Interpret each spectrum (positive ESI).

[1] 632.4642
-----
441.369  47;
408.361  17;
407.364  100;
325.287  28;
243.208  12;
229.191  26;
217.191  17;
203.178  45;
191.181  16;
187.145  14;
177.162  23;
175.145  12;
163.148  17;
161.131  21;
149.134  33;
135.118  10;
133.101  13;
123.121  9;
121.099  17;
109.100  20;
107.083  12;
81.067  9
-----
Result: C41H62NO4+; most likely C41H58O4 as [M+NH4]+. No structure assigned. Class: Prenol lipids. Estimated probability 0.87. It comes off at 17.5 min.
Peak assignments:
- 109.100: C8H13+
- 161.131: C12H17+
- 177.162: C13H21+
- 203.178: C15H23+
- 243.208: C18H27+
- 325.287: C24H37+
- 407.364: C30H47+
- 408.361: C29H46N+
- 441.369: C30H49O2+

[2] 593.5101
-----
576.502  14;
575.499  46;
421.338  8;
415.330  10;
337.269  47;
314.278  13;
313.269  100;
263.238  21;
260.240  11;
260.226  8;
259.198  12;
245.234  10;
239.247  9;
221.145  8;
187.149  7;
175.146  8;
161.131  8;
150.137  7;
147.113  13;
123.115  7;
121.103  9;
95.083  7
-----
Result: Composition C37H69O5+; not identified further. Much of the strong signal is not assigned to this ion. It comes off at 17.5 min.

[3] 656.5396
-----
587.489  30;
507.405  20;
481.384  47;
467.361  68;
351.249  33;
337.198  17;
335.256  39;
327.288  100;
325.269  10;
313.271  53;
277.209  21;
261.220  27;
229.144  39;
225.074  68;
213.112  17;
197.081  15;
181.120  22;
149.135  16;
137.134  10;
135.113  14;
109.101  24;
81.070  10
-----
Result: Best ion formula, uncertain: C38H74NO7+. This scan alone may not settle the call. Estimated probability 0.60. It comes off at 17.5 min.
Peak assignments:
- 81.070: C6H9+
- 109.101: C8H13+
- 181.120: C11H17O2+
- 197.081: C13H11NO+•
- 213.112: C11H17O4+
- 225.074: C11H13O5+
- 229.144: C15H19NO+•
- 261.220: C18H29O+
- 313.271: C19H37O3+
- 327.288: C20H39O3+
- 335.256: C21H35O3+
- 337.198: C19H29O5+
- 351.249: C21H35O4+
- 481.384: C29H53O5+
- 587.489: C37H65NO4+•

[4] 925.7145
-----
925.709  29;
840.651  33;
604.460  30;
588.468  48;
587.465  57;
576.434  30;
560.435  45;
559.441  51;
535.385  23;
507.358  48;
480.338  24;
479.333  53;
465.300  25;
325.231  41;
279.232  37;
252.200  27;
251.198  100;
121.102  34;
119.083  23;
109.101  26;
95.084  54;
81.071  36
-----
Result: Fragments with one fitting formula: 95.084 C7H11+. It comes off at 17.5 min.

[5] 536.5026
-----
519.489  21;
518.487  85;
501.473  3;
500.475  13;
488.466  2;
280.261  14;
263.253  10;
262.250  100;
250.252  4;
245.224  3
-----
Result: Best ion formula, uncertain: C34H66NO3+. This scan alone may not settle the call. Much of the strong signal is not assigned to this ion. It comes off at 17.5 min.

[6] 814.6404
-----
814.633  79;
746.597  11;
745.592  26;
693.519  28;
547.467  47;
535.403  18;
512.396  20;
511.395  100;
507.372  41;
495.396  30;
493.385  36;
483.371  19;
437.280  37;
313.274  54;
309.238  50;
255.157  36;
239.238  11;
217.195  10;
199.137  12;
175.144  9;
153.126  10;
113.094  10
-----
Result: No confident match or formula. It comes off at 17.6 min.

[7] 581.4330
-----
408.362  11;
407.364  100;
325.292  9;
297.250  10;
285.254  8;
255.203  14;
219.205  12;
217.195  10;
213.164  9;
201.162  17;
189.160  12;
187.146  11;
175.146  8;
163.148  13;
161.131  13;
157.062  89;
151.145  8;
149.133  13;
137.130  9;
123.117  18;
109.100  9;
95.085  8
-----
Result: Fragments with one fitting formula: 161.131 C12H17+, 95.085 C7H11+. It comes off at 17.6 min.

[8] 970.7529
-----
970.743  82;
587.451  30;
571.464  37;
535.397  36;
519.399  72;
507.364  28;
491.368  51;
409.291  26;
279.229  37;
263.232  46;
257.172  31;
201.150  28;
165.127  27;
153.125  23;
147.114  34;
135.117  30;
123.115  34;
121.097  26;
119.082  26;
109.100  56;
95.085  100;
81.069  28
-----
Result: Fragments with one fitting formula: 123.115 C9H15+, 95.085 C7H11+, 81.069 C6H9+. It comes off at 17.6 min.

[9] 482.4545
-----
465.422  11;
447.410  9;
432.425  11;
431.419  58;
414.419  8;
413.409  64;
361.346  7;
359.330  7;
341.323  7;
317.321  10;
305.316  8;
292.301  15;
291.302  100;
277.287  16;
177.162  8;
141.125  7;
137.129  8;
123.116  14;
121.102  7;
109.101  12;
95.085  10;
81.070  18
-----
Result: Fragments with one fitting formula: 123.116 C9H15+, 109.101 C8H13+, 95.085 C7H11+, 81.070 C6H9+. It comes off at 17.6 min.

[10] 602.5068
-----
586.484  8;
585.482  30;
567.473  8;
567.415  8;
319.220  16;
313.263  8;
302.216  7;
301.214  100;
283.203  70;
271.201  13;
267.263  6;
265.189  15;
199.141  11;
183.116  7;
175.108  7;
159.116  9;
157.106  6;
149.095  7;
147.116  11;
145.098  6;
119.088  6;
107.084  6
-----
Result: Ranked ion formulas (unconfirmed): C33H68N3O6+, score 0.75. Assuming C33H68N3O6+: main product ions: 585.482 C33H65N2O6+, 319.220 C15H31N2O5+, 313.263 C21H33N2+, 301.214 C20H29O2+, 283.203 C20H27O+, 271.201 C14H27N2O3+, 265.189 C15H25N2O2+, 183.116 C14H15+, 175.108 C7H15N2O3+, 159.116 C12H15+, 149.095 C10H13O+, 147.116 C11H15+, 107.084 C8H11+. It comes off at 17.6 min.

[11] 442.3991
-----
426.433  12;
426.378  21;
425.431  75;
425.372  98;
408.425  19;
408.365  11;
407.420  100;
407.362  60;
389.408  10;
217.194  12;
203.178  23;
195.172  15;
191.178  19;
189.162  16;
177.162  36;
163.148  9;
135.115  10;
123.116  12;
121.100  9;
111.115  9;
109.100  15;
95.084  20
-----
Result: Losses from the precursor: NH3 to 425.372, H2O + NH3 to 407.362. Fragments with one fitting formula: 123.116 C9H15+, 111.115 C8H15+, 109.100 C8H13+, 95.084 C7H11+. It comes off at 17.6 min.

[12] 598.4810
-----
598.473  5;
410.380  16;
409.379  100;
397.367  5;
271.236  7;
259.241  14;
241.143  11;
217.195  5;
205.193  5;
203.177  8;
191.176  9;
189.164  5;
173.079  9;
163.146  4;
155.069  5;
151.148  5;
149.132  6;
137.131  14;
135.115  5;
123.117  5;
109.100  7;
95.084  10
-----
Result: C38H64NO4+; most likely C38H60O4 as [M+NH4]+. No structure assigned. Class: Prenol lipids. Estimated probability 0.89. It comes off at 17.7 min.
Peak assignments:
- 109.100: C8H13+
- 123.117: C9H15+
- 137.131: C10H17+
- 155.069: C8H11O3+
- 173.079: C8H13O4+
- 205.193: C15H25+
- 241.143: C13H21O4+
- 259.241: C19H31+
- 397.367: C25H49O3+
- 409.379: C30H49+
- 598.473: C38H64NO4+ (precursor)

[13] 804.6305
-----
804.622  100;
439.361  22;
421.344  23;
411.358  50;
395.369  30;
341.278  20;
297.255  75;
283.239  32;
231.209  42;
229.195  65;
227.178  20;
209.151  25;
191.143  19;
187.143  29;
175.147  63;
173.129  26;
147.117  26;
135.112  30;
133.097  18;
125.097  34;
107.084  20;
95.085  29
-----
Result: Fragments with one fitting formula: 147.117 C11H15+, 135.112 C5H15N2O2+, 107.084 C8H11+, 95.085 C7H11+. It comes off at 17.7 min.

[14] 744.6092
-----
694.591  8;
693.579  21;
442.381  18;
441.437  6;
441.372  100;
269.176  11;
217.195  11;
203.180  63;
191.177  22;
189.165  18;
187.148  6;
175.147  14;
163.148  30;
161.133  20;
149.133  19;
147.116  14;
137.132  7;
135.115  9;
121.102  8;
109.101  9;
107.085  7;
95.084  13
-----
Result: Fragments with one fitting formula: 147.116 C11H15+, 109.101 C8H13+, 107.085 C8H11+, 95.084 C7H11+. It comes off at 17.7 min.

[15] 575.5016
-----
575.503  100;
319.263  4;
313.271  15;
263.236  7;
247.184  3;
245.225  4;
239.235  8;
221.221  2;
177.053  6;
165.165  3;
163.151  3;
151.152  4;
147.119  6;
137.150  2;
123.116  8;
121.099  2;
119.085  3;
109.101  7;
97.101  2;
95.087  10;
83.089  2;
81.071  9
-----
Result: Fragments with one fitting formula: 123.116 C9H15+, 119.085 C9H11+, 109.101 C8H13+, 97.101 C7H13+. It comes off at 17.7 min.

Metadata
Organism: Euphorbia abdelkuri
Instrument: maXis
Study design: Pooled ethyl acetate extracts of 43 Euphorbia species from a botanical garden greenhouse were profiled by LC-MS/MS to compare specialized metabolite diversity across species and subgeneric clades. The design is a species survey with one pooled extract per species.
Run details: material: whole plant, pooled specimens; method: LC-MS/MS reverse phase C18, ESI positive, qTOF maXis II; extract: ethyl acetate then acetonitrile; setting: botanical garden greenhouse
Study: Metabolomic profiles of 43 Euphorbia species
Keywords: Euphorbia, LC-MS
